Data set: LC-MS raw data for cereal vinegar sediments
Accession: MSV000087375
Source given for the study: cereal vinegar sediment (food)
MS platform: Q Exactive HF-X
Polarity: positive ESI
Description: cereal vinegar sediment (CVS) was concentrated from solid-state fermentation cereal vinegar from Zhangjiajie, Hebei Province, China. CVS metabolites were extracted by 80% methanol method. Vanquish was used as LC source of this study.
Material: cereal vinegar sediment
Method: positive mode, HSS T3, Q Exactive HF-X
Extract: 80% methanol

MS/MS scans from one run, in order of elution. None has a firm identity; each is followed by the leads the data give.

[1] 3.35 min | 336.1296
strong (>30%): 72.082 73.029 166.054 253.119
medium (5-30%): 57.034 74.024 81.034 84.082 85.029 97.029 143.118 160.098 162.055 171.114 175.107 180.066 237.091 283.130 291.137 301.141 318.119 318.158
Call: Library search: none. Candidate ion formulas, none certain: C14H18N5O5+ (score 0.46, explains 73%). Precursor loses C6H8O6 to 160.098. Fragments with one fitting formula: 171.114 C8H15N2O2+, 160.098 C7H14NO3+, 143.118 C7H15N2O+, 97.029 C5H5O2+, 85.029 C4H5O2+, 84.082 C5H10N+, 81.034 C5H5O+, 74.024 C2H4NO2+, 73.029 C3H5O2+, 72.082 C4H10N+.

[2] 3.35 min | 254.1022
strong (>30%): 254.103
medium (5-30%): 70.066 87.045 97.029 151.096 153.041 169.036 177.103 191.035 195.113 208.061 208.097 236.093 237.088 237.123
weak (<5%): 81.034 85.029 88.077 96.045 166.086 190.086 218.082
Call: Ion formula probably C12H16NO5+. (p = 0.72).
Peaks:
70.066 C4H8N+
81.034 C5H5O+
85.029 C4H5O2+
87.045 C4H7O2+
88.077 C4H10NO+
96.045 C5H6NO+
97.029 C5H5O2+
166.086 C9H12NO2+ loss of C3H4O3
190.086 C11H12NO2+ loss of CH2O2 + H2O
191.035 C10H7O4+ loss of C2H9NO
208.061 C10H10NO4+ loss of C2H6O
208.097 C11H14NO3+ loss of CH2O2
218.082 C12H12NO3+ loss of 2 H2O
236.093 C12H14NO4+ loss of H2O
254.103 precursor

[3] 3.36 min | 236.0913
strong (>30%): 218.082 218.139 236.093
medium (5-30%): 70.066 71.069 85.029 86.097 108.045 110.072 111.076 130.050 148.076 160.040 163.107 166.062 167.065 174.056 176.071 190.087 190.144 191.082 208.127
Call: Ion formula probably C12H14NO4+. (p = 0.72).
Peaks:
70.066 C4H8N+
85.029 C4H5O2+
108.045 C6H6NO+
130.050 C5H8NO3+
148.076 C9H10NO+ loss of C3H4O3
160.040 C9H6NO2+ loss of C3H8O2
174.056 C10H8NO2+ loss of C2H6O2
176.071 C10H10NO2+ loss of C2H4O2
190.087 C11H12NO2+ loss of CH2O2
218.082 C12H12NO3+ loss of H2O
236.093 precursor

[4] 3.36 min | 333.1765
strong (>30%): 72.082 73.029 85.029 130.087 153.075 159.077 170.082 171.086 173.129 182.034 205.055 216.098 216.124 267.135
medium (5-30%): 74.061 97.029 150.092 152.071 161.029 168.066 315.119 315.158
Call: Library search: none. No confident formula. Fragments with one fitting formula: 173.129 C8H17N2O2+, 170.082 C8H12NO3+, 168.066 C8H10NO3+, 159.077 C6H11N2O3+, 152.071 C8H10NO2+, 150.092 C9H12NO+, 130.087 C6H12NO2+, 97.029 C5H5O2+, 85.029 C4H5O2+, 74.061 C3H8NO+, 73.029 C3H5O2+, 72.082 C4H10N+.

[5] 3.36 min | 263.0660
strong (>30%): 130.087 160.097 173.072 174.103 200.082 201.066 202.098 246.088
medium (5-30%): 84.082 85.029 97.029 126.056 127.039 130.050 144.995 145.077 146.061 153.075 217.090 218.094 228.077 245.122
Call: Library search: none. No confident formula. Fragments with one fitting formula: 145.077 C9H9N2+, 130.050 C5H8NO3+, 127.039 C6H7O3+, 126.056 C6H8NO2+, 97.029 C5H5O2+, 85.029 C4H5O2+, 84.082 C5H10N+.

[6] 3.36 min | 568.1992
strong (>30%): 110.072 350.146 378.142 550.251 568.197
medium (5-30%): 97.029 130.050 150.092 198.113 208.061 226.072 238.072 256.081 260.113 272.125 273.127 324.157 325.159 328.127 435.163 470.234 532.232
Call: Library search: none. No confident formula. Fragments with one fitting formula: 150.092 C9H12NO+, 130.050 C5H8NO3+, 110.072 C5H8N3+, 97.029 C5H5O2+. Commonly read as 110.072 (histidine immonium), though other structures fit.

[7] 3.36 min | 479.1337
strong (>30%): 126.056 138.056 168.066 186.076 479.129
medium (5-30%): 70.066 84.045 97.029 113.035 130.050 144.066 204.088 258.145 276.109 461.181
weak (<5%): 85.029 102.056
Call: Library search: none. No confident formula. Fragments with one fitting formula: 168.066 C8H10NO3+, 144.066 C6H10NO3+, 138.056 C7H8NO2+, 126.056 C6H8NO2+, 113.035 C4H5N2O2+, 97.029 C5H5O2+, 84.045 C4H6NO+, 70.066 C4H8N+.

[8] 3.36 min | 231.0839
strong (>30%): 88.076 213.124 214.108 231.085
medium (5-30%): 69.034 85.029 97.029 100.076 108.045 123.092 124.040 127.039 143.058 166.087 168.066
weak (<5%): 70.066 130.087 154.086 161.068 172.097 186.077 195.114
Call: Ion formula probably C8H16NaO6+. This ion alone may not settle the call. Much of the strong signal is not assigned to this ion.

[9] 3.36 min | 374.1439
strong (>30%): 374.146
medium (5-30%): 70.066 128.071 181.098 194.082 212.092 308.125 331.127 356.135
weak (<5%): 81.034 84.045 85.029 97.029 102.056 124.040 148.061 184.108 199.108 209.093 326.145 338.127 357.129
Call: Ion formula probably C16H24NO9+. (p = 0.52).
Peaks:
70.066 C4H8N+
81.034 C5H5O+
84.045 C4H6NO+
85.029 C4H5O2+
97.029 C5H5O2+
102.056 C4H8NO2+
124.040 C6H6NO2+
128.071 C6H10NO2+
148.061 C5H10NO4+
194.082 C10H12NO3+
212.092 C10H14NO4+
331.127 C14H21NO8+•
356.135 C16H22NO8+ loss of H2O
374.146 precursor

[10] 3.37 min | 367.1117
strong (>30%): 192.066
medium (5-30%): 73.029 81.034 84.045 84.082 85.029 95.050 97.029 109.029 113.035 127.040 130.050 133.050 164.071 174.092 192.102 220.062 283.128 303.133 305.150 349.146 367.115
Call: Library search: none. Candidate ion formulas, none certain: C17H20FN2O4S+ (score 0.54, explains 87%). If right, neutral C17H19FN2O4S, [M+H]+. Under C17H20FN2O4S+: fragments: 220.062 C11H10NO4+, 192.102 C11H14NO2+, 192.066 C10H10NO3+, 174.092 C11H12NO+, 164.071 C9H10NO2+, 130.050 C5H8NO3+, 127.040 C6H7O3+, 85.029 C4H5O2+, 84.082 C5H10N+, 84.045 C4H6NO+, 73.029 C3H5O2+.

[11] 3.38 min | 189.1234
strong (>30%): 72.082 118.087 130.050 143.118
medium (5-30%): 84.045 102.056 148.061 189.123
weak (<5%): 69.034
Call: C8H17N2O3+; most likely C8H16N2O3 as [M+H]+. No structure assigned. (p = 0.73).
Peaks:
69.034 C4H5O+
72.082 C4H10N+
84.045 C4H6NO+
102.056 C4H8NO2+ loss of C4H9NO
118.087 C5H12NO2+ loss of C3H5NO
130.050 C5H8NO3+ loss of C3H9N
143.118 C7H15N2O+ loss of CH2O2
189.123 precursor

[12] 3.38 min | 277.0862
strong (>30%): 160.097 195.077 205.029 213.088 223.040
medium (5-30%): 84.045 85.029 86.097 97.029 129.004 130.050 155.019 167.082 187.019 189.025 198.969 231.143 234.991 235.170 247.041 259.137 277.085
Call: Ion formula probably C10H17N2O5S+. (p = 0.53).
Peaks:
84.045 C4H6NO+
85.029 C4H5O2+
86.097 C5H12N+
97.029 C5H5O2+
130.050 C5H8NO3+
160.097 C7H14NO3+
167.082 C8H11N2O2+
187.019 C6H7N2O3S+ loss of C4H10O2
195.077 C9H11N2O3+ loss of CH6O2S
205.029 C6H9N2O4S+ loss of C4H8O
213.088 C9H13N2O4+ loss of CH4OS
223.040 C6H11N2O5S+ loss of C4H6
277.085 precursor

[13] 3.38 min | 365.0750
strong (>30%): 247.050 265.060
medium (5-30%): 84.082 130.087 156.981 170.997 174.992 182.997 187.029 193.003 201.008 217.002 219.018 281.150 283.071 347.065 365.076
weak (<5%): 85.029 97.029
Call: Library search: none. No confident formula. Precursor loses H2O to 347.065. Fragments with one fitting formula: 130.087 C6H12NO2+, 84.082 C5H10N+.

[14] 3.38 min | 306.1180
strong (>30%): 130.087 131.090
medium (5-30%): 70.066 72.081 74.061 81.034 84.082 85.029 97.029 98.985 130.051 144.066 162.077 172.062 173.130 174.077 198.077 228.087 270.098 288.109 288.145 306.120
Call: C12H20NO8+; most likely C12H19NO8 as [M+H]+. No structure assigned. (p = 0.84).
Peaks:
70.066 C4H8N+
72.081 C4H10N+
74.061 C3H8NO+
81.034 C5H5O+
84.082 C5H10N+
85.029 C4H5O2+
97.029 C5H5O2+
130.051 C5H8NO3+
130.087 C6H12NO2+
144.066 C6H10NO3+
162.077 C6H12NO4+
172.062 C7H10NO4+
174.077 C7H12NO4+
198.077 C9H12NO4+
270.098 C12H16NO6+ loss of 2 H2O
288.109 C12H18NO7+ loss of H2O
306.120 precursor

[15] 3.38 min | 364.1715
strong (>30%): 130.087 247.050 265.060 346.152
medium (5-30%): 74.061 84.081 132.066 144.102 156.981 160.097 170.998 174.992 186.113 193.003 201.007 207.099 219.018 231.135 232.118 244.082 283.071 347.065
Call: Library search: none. No confident formula. Fragments with one fitting formula: 160.097 C7H14NO3+, 144.102 C7H14NO2+, 132.066 C5H10NO3+, 130.087 C6H12NO2+, 84.081 C5H10N+, 74.061 C3H8NO+.
